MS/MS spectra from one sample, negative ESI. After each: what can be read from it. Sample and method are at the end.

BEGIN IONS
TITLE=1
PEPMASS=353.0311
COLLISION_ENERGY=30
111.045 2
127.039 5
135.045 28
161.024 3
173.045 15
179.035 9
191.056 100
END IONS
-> Tentative formulas, best first: C10H15N2O8P2- (100% of fragment height). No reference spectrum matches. The spectrum may be mixed. Observed at 190 s.

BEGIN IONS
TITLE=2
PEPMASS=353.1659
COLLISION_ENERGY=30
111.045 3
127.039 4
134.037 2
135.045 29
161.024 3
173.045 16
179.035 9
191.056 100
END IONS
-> Tentative formulas, best first: C15H29O7S- (100% of fragment height). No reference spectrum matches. The spectrum may be mixed. Observed at 191 s.

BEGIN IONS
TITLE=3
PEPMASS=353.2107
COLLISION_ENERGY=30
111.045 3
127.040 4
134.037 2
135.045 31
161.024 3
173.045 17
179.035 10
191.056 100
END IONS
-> Tentative formulas, best first: C16H34O6P- (100% of fragment height). If right, neutral C16H35O6P, [M-H]-. Assuming C16H34O6P-: assigned ions: 135.045 C8H7O2-, 127.040 C6H7O3-. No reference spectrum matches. The spectrum may be mixed. Observed at 194 s.

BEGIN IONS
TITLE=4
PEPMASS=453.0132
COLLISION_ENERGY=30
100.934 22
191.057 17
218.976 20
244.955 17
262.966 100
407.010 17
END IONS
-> Likely inorganic or metal-containing ion. (p = 0.80). Observed at 196 s.

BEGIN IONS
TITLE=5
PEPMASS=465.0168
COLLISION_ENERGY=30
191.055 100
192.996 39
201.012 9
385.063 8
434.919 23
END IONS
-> Tentative formulas, best first: C11H19N2O12P2S- (82% of fragment height). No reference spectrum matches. Observed at 198 s.

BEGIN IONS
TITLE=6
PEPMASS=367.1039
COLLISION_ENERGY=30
117.035 12 C8H5O-
134.037 100 C8H6O2-•
191.057 21 C7H11O6-
193.051 24 C10H9O4-
END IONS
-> Likely 3-O-Feruloylquinic acid, COc1cc(C=CC(=O)OC2CC(O)(C(=O)O)CC(O)C2O)ccc1O or a close isomer (C17H20O9, [M-H]-). Class: Cinnamic acids and derivatives. (p = 0.84). Observed at 199 s.
Candidates for C17H20O9 [M-H]-, with the chance of each: 0.48 3-O-Feruloylquinic acid, COc1cc(C=CC(=O)OC2CC(O)(C(=O)O)CC(O)C2O)ccc1O | 0.17 Methyl chlorogenate, COC(=O)C1(O)CC(O)C(O)C(OC(=O)C=Cc2ccc(O)c(O)c2)C1 | 0.09 COc1cc(C=CC(=O)OC2CCC(O)(O)C(O)(C(=O)O)C2)ccc1O | 0.05 COc1cc(C=CC(=O)OC2CC(O)(OC=O)CC(O)C2O)ccc1O | 0.04 COc1ccc(C=CC(=O)OC2CC(O)(C(=O)O)CC(O)C2O)cc1O | 0.17 something else

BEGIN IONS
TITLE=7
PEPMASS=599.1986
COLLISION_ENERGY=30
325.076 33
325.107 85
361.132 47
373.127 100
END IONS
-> Ion formula probably C27H35O15-. A better scan would help confirm this. Observed at 200 s.

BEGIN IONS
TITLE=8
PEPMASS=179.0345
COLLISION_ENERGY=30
107.051 10
134.037 100 C8H6O2-•
135.044 93 C8H7O2- (loss of CO2)
END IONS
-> Ion formula C9H7O4-; adduct and structure open. May be an in-source fragment. (p = 0.91). Observed at 201 s.

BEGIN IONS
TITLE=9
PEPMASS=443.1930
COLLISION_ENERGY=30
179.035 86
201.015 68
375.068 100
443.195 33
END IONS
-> Ion formula C21H31O10-; adduct and structure open. A better scan would help confirm this. Some main peaks are unassigned, so the spectrum may be mixed. The spectrum may be mixed. Observed at 202 s.

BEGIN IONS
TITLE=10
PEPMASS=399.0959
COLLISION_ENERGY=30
135.043 9
161.025 5 C9H5O3-
173.044 28
176.012 14
179.035 11 C9H7O4-
191.056 100 C7H11O6-
END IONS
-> Ion formula probably C17H19O11-. (p = 0.75). Observed at 202 s.

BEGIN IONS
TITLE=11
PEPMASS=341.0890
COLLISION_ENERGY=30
135.044 100 C8H7O2-
179.035 38 C9H7O4-
END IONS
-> Likely Caffeic acid hexoside, O=C(C=Cc1ccc(O)c(O)c1)OC1OC(CO)C(O)C(O)C1O or a close isomer (C15H18O9, [M-H]-). (p = 0.81). Observed at 203 s.
Candidates for C15H18O9 [M-H]-, with the chance of each: 0.13 Caffeic acid hexoside, O=C(C=Cc1ccc(O)c(O)c1)OC1OC(CO)C(O)C(O)C1O | 0.05 O=C(C=Cc1ccc(O)c(O)c1)OC1C(O)C(O)C(O)C(O)C1O | 0.05 O=CC(OC(=O)C=Cc1ccc(O)c(O)c1)C(O)C(O)C(O)CO | 0.04 Glucocaffeic acid, O=C(O)C=Cc1ccc(OC2OC(CO)C(O)C(O)C2O)c(O)c1 | 0.03 Caffeic acid 3-glucoside, O=C(O)C=Cc1ccc(O)c(OC2OC(CO)C(O)C(O)C2O)c1 | 0.70 something else

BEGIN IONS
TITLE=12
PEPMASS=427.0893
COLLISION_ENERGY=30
133.028 15
161.024 100 C9H5O3-
203.035 32 C11H7O4-
END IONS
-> Ion formula probably C18H19O12-. (p = 0.68). Observed at 203 s.
Candidates for C16H16O10 [M+CH3COO]-, with the chance of each: 0.16 O=C(O)c1cc2ccc(OC3OC(CO)C(O)C(O)C3O)cc2oc1=O | 0.84 something else

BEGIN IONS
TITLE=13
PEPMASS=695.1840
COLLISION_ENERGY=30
173.045 22 C7H9O5-
179.036 22 C9H7O4-
191.056 100 C7H11O6-
341.092 13
353.089 49
END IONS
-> Ion C31H35O18-, likely [M-H]- of C31H36O18; structure open. (p = 0.78). Observed at 204 s.

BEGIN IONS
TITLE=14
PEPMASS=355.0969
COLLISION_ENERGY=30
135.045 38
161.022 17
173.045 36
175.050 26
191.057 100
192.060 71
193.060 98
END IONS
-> Ion formula probably C16H17O9-. The selected precursor is its M+2 isotope peak. Observed at 204 s.

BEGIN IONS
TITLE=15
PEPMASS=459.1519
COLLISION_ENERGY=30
135.044 10 C8H7O2-
161.024 100 C9H5O3-
END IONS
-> Tentatively CC(O)(CO)C(O)COC1OC(COC(=O)C=Cc2ccc(O)c(O)c2)C(O)C(O)C1O or a related isomer (C20H28O12, [M-H]-). Class: Fatty Acyls. A better scan would help confirm this. (p = 0.51). Observed at 204 s.

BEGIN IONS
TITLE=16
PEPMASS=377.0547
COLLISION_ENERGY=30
135.046 60
179.035 100 C9H7O4-
241.001 23 C6H9O8S-
END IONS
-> Ion formula C14H17O10S-; adduct and structure open. Class: Organooxygen compounds. (p = 0.98). Observed at 205 s.

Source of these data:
Organism: Ipomoea batatas
Acquired on: Shimadzu LCMS-9030
Strain: Atacama
Material: leaves
Method: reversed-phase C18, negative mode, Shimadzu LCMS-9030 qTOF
Extract: 80% methanol
Run details: chromatography: Reversed phase; Shim pack Velox C18 (100 x 2.1 mm, 2.7 um)
Dataset: Metabolomic profiles of sweet potato (Ipomoea batatas) cultivars: Insights into biochemical differences
Accession: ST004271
